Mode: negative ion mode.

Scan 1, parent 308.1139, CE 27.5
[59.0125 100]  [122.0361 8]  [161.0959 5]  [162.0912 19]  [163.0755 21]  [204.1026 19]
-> Likely formula C15H19NO6 ([M-H]-, ion C15H18NO6-).

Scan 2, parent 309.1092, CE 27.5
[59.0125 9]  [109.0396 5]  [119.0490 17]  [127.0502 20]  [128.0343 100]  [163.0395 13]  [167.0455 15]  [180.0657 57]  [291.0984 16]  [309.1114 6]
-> Best ion formula, uncertain: C14H17N2O6-. This spectrum alone may not be enough to confirm it.

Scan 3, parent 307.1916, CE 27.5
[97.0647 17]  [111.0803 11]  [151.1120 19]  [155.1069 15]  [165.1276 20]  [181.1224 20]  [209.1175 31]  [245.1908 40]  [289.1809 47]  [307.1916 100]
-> Precursor loses H2O to 289.1809. No confident formula. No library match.

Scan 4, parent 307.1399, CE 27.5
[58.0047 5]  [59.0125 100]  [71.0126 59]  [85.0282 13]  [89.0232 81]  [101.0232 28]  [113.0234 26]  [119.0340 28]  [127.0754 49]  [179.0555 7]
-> Likely formula C13H24O8 ([M-H]-, ion C13H23O8-).

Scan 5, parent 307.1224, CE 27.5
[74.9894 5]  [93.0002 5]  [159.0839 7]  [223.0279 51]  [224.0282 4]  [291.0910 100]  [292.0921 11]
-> Formula candidates: C13H23O6S- (47% of fragment height). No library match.

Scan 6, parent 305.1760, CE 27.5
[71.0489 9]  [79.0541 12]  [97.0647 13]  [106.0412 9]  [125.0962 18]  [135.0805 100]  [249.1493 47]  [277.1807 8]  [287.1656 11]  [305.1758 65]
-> Precursor loses H2O to 287.1656. Fragments with one fitting formula: 106.0412 C5H4N3-. No confident formula. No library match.

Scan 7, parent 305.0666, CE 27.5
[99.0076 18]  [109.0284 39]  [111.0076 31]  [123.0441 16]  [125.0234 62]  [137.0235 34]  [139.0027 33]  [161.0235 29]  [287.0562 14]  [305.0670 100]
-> Composition C15H13O7-; not identified further.

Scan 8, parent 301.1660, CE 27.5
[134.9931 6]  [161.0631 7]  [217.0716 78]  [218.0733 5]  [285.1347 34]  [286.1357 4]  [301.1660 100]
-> Formula candidates: C15H25O6- (53% of fragment height). Top candidate: [M-H]- of C15H26O6. Under C15H25O6-: fragment formulas: 285.1347 C14H21O6-, 217.0716 C9H13O6-, 134.9931 C3H3O6-. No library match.

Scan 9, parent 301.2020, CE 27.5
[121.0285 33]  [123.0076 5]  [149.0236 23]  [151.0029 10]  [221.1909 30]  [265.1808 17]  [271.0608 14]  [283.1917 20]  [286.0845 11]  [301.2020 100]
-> Precursor loses H2O to 283.1917, 2 H2O to 265.1808. No confident formula. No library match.

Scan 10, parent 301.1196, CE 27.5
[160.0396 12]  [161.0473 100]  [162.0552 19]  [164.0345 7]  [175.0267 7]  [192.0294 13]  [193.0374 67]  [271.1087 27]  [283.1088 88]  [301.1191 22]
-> Best ion formula, uncertain: C16H17N2O4-. Confidence 0.60.
Structure candidates for C16H18N2O4 [M-H]-, most likely first: Cc1ncc(CO)c(C2NCCc3cc(O)c(O)cc32)c1O: 0.16; other: 0.84
Peak assignments: 160.0396 = C9H6NO2-; 161.0473 = C9H7NO2-•; 162.0552 = C9H8NO2-; 164.0345 = C8H6NO3-; 192.0294 = C9H6NO4-; 193.0374 = C9H7NO4-•; 271.1087 = C15H15N2O3-; 283.1088 = C16H15N2O3-; 301.1191 = C16H17N2O4- precursor

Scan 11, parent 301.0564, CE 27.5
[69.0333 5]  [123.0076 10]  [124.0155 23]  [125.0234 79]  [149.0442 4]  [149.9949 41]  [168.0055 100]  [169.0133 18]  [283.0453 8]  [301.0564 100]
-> Precursor loses C5H8O4 to 169.0133, C6H8O6 to 125.0234. No confident formula. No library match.

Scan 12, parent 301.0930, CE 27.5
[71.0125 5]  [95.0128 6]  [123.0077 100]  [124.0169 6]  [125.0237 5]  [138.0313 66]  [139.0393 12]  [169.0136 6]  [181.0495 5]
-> Precursor loses C6H10O5 to 139.0393. Fragments with one fitting formula: 138.0313 C5H4N3O2-. No confident formula. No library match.

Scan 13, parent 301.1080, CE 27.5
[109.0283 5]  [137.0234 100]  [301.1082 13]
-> Likely formula C17H18O5 ([M-H]-, ion C17H17O5-).

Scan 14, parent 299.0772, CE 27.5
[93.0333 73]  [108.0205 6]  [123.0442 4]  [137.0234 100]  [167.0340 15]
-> Precursor loses C5H8O4 to 167.0340, C6H10O5 to 137.0234. Fragments with one fitting formula: 108.0205 C4H2N3O-. No confident formula. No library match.

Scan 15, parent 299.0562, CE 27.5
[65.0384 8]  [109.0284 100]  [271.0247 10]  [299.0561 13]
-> Likely formula C16H12O6 ([M-H]-, ion C16H11O6-).

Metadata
Source given for the study: Indigofera bungeana
Instrument: Q Exactive
Data set: Reference metabolome of Indigofera bungeana, several tissues, redundant spectra removed
